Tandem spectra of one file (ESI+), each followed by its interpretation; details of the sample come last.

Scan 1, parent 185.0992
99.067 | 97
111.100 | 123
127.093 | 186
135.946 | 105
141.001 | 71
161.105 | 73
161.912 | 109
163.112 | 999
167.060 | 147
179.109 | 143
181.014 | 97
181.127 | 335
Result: Neutral losses: C2H2O3 to 111.100. Elutes at 214 s.

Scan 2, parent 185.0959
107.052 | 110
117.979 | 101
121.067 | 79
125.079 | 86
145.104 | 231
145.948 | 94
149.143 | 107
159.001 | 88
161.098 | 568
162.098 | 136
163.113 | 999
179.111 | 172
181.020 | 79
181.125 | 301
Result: No confident match or formula. Elutes at 210 s.

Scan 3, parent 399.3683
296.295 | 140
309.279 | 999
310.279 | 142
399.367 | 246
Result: Tentative composition C24H48NO3+. The selected precursor is its M+1 isotope peak. (p = 0.54). Elutes at 379 s.

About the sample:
Organism or sample type: Homo sapiens
Mass spectrometer: maXis
Preparation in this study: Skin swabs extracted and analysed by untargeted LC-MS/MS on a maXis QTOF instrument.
Material: skin swab
Clinical group: healthy
Title: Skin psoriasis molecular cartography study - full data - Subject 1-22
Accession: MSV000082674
